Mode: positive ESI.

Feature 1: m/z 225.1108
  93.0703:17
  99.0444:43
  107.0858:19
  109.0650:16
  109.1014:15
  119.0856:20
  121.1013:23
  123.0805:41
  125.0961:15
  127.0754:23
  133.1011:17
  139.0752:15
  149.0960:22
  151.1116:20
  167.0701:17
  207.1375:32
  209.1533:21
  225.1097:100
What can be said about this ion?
Losses from the precursor: C2H2O3 to 151.1116. Fragments with one fitting formula: 133.1011 C10H13+, 127.0754 C7H11O2+, 121.1013 C9H13+, 119.0856 C9H11+, 109.1014 C8H13+, 109.0650 C7H9O+, 107.0858 C8H11+, 99.0444 C5H7O2+, 93.0703 C7H9+. RT = 135 s

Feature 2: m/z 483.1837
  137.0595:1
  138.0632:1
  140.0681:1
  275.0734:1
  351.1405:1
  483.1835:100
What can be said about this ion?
C21H32NaO11+; most likely C21H32O11 as [M+Na]+. No structure assigned. A better scan would help confirm this. RT = 136 s.
Peaks:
- 137.0595 C8H9O2+
- 275.0734 C9H16NaO8+
- 351.1405 C16H24NaO7+
- 483.1835 C21H32NaO11+ (precursor)

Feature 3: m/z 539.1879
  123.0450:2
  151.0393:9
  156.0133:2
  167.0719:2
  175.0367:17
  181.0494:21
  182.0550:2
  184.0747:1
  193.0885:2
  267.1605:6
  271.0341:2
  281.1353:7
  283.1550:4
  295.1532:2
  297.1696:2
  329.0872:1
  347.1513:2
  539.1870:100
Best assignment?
C27H32NaO10+; most likely C27H32O10 as [M+Na]+. No structure assigned. This ion alone may not settle the call. RT = 136 s.
Peaks:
- 123.0450 C7H7O2+
- 151.0393 C8H7O3+
- 175.0367 C8H8NaO3+
- 181.0494 C9H9O4+
- 267.1605 C15H23O4+
- 281.1353 C13H22NaO5+
- 283.1550 C15H23O5+
- 295.1532 C14H24NaO5+
- 297.1696 C16H25O5+
- 329.0872 C14H17O9+
- 539.1870 C27H32NaO10+ (precursor)

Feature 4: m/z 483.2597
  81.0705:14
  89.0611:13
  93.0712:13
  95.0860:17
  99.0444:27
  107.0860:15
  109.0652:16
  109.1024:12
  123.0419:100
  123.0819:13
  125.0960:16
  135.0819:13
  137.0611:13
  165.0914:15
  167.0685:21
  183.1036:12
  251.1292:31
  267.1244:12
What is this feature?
Fragments with one fitting formula: 109.0652 C7H9O+, 107.0860 C8H11+, 99.0444 C5H7O2+, 95.0860 C7H11+, 81.0705 C6H9+. RT = 236 s

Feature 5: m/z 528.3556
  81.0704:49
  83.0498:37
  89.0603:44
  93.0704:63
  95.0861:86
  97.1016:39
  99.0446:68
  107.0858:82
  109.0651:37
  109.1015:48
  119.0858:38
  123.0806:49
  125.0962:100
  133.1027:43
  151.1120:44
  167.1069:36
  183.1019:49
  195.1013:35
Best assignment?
Tentative composition C28H50NO8+. RT = 291 s.
Peaks:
- 81.0704 C6H9+
- 83.0498 C5H7O+
- 93.0704 C7H9+
- 95.0861 C7H11+
- 97.1016 C7H13+
- 99.0446 C5H7O2+
- 107.0858 C8H11+
- 109.0651 C7H9O+
- 109.1015 C8H13+
- 119.0858 C9H11+
- 151.1120 C10H15O+
- 167.1069 C10H15O2+
- 183.1019 C10H15O3+
- 195.1013 C11H15O3+

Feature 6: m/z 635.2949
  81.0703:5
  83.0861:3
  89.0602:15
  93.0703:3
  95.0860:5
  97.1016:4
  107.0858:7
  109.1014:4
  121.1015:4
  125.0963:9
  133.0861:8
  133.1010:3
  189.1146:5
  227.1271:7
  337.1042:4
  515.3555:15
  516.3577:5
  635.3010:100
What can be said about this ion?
Fragments with one fitting formula: 133.1010 C10H13+, 133.0861 C6H13O3+, 121.1015 C9H13+, 109.1014 C8H13+, 107.0858 C8H11+, 97.1016 C7H13+, 95.0860 C7H11+, 93.0703 C7H9+, 89.0602 C4H9O2+, 83.0861 C6H11+, 81.0703 C6H9+. Commonly read as 133.0861 (polyethylene glycol unit), 89.0602 (polyethylene glycol unit), though other structures fit. RT = 305 s

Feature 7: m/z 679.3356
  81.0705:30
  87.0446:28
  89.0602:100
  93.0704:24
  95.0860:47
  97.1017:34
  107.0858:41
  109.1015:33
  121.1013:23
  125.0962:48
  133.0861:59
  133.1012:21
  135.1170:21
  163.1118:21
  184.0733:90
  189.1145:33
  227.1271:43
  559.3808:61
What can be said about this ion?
Fragments with one fitting formula: 163.1118 C11H15O+, 135.1170 C10H15+, 133.1012 C10H13+, 133.0861 C6H13O3+, 121.1013 C9H13+, 109.1015 C8H13+, 107.0858 C8H11+, 97.1017 C7H13+, 95.0860 C7H11+, 93.0704 C7H9+, 89.0602 C4H9O2+, 87.0446 C4H7O2+, 81.0705 C6H9+. Commonly read as 133.0861 (polyethylene glycol unit), 89.0602 (polyethylene glycol unit), though other structures fit. RT = 305 s

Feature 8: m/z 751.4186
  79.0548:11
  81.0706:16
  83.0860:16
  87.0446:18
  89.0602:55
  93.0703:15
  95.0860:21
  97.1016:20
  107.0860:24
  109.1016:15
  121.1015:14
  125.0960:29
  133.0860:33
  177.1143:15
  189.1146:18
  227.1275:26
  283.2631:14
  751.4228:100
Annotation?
Fragments with one fitting formula: 133.0860 C6H13O3+, 121.1015 C9H13+, 109.1016 C8H13+, 107.0860 C8H11+, 97.1016 C7H13+, 95.0860 C7H11+, 93.0703 C7H9+, 89.0602 C4H9O2+, 87.0446 C4H7O2+, 83.0860 C6H11+, 81.0706 C6H9+, 79.0548 C6H7+. Commonly read as 133.0860 (polyethylene glycol unit), 89.0602 (polyethylene glycol unit), though other structures fit. RT = 307 s

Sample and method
Listed for the study as a whole: Homo sapiens, environmental samples
Instrument: Orbitrap (Q-Exactive)
Preparation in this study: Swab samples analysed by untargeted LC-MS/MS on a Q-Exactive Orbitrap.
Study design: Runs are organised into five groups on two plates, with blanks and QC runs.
Run details: material: swab
MassIVE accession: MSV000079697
